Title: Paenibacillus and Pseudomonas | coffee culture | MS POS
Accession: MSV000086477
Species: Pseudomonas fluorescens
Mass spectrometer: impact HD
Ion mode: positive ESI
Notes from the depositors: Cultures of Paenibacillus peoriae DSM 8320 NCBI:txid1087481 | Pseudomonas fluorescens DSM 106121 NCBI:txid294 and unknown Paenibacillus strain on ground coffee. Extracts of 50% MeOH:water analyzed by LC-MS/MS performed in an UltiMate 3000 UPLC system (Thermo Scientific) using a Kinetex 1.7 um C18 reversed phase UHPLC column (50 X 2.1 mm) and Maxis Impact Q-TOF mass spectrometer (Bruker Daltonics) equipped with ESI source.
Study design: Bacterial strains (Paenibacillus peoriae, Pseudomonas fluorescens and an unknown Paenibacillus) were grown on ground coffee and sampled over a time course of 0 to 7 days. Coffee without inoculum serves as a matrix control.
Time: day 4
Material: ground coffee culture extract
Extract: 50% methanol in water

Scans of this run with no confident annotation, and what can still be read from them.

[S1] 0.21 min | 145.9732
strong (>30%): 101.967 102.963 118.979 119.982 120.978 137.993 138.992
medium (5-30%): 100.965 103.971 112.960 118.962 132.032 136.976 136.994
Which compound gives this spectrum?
Likely inorganic or metal-containing ion.

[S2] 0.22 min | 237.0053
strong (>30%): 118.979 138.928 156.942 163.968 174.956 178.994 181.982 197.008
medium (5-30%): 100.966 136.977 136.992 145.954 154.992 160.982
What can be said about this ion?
Likely inorganic or metal-containing ion. This scan alone may not settle the call.

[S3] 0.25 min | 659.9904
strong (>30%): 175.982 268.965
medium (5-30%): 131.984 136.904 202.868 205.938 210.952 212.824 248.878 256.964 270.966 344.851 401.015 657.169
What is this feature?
Likely inorganic or metal-containing ion.

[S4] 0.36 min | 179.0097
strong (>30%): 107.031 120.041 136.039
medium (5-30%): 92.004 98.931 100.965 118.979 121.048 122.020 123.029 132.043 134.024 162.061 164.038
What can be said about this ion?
Likely inorganic or metal-containing ion. This scan alone may not settle the call.

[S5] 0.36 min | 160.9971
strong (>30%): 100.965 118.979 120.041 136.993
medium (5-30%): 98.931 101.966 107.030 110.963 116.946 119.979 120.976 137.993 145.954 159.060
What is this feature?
Likely inorganic or metal-containing ion. This scan alone may not settle the call.

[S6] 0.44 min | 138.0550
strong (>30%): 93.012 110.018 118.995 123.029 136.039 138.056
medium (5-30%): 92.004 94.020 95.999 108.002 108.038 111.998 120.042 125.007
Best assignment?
Tentative composition C7H8NO2+. This scan alone may not settle the call. Some main peaks are unassigned, so the spectrum may be mixed.

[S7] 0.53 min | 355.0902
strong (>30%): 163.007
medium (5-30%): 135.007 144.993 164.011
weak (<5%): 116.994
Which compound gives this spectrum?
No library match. Formula candidates: C16H14F3N2O4+, score 0.19.

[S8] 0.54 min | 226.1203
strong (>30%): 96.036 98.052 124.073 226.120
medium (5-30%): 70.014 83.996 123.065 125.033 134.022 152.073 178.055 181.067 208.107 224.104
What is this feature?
Tentative composition C10H16N3O3+. Some main peaks are unassigned, so the spectrum may be mixed.

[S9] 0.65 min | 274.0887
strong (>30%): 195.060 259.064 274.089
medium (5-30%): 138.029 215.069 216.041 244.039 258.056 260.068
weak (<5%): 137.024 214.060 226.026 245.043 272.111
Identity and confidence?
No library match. Formula candidates: C15H13FNO3+, score 0.13. Fragments with one fitting formula: 138.029 C5H4N3O2+.

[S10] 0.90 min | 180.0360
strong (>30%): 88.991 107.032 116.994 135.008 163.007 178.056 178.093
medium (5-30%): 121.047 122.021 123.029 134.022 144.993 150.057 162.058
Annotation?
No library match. No confident formula.

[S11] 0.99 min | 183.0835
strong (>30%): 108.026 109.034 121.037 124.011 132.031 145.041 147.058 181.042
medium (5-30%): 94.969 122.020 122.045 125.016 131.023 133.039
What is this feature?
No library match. No confident formula.

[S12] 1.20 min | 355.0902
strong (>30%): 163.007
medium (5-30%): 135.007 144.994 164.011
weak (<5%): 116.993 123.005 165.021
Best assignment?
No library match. Formula candidates: C16H14F3N2O4+, score 0.19.

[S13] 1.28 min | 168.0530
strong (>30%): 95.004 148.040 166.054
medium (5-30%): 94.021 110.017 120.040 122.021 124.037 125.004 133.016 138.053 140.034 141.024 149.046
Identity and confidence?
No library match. No confident formula. Precursor loses H2O + NH3 to 133.016. Fragments with one fitting formula: 140.034 C6H6NO3+.

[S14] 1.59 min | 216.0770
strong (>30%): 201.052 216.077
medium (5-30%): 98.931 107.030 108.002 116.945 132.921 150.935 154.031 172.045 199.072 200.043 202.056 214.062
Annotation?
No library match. Formula candidates: C11H10N3O2+, score 0.51. If right, neutral C11H9N3O2, [M+H]+.

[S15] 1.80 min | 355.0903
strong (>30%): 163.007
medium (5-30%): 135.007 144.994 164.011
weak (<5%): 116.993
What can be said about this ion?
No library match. Formula candidates: C16H14F3N2O4+, score 0.20.

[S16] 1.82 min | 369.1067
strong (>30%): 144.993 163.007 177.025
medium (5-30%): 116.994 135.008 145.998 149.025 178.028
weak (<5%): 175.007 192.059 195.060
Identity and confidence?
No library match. Formula candidates: C17H16F3N2O4+, score 0.19.

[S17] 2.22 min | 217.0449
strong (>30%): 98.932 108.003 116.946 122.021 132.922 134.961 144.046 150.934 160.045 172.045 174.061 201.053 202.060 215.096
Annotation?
Likely inorganic or metal-containing ion. This scan alone may not settle the call.

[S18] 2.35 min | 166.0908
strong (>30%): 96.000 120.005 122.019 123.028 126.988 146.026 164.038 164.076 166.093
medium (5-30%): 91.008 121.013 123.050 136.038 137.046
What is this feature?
Likely calcium adduct ion: CaC8H16N+.

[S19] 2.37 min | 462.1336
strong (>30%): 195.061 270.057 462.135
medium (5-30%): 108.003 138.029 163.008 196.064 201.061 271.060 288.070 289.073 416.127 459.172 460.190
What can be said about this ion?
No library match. Formula candidates: C21H24N3O7S+, score 0.53. If right, neutral C21H23N3O7S, [M+H]+. Assuming C21H24N3O7S+: fragment formulas: 416.127 C20H22N3O5S+, 288.070 C15H14NO3S+, 270.057 C15H12NO2S+, 195.061 C5H11N2O6+, 138.029 C5H4N3O2+.

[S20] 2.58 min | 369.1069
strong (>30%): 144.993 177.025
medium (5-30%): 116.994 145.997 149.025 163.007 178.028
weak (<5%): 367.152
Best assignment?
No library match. Formula candidates: C17H16F3N2O4+, score 0.13.

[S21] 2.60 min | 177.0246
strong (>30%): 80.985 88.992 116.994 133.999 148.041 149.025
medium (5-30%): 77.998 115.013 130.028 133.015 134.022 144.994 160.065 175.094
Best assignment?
Likely calcium adduct ion: CaC5H12NOCl+.

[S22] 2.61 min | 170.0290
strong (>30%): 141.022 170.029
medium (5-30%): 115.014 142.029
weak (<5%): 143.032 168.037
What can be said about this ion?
Likely calcium adduct ion: CaC9H8N+.

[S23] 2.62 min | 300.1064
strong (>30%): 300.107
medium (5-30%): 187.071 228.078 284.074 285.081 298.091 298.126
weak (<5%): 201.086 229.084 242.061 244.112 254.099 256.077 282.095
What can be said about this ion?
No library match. No confident formula. Precursor loses H2O to 282.095, CH2O2 to 254.099.

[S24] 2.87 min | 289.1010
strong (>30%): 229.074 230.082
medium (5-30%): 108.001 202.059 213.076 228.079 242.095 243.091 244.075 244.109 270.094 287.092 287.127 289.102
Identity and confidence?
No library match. Formula candidates: C15H14FN2O3+, score 0.48.

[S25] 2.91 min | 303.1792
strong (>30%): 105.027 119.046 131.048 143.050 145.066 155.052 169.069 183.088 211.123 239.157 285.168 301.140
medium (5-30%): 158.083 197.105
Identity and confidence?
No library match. No confident formula. Precursor loses H2O to 285.168.

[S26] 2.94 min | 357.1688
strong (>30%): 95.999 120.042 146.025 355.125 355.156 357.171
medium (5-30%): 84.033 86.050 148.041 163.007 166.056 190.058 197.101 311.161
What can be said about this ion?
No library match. No confident formula. Precursor loses CH2O2 to 311.161.

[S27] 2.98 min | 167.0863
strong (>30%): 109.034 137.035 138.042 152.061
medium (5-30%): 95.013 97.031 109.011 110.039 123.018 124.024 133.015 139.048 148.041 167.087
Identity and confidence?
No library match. No confident formula.

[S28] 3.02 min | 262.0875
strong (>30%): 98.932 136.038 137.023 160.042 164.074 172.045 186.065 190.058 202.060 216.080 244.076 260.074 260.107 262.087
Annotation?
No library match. No confident formula. Precursor loses H2O to 244.076, CH2O2 to 216.080.

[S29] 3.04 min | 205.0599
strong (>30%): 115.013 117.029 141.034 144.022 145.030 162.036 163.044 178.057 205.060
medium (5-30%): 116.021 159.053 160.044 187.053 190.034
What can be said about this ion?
Tentative composition C10H9N2O3+. The call may need more than this one scan.
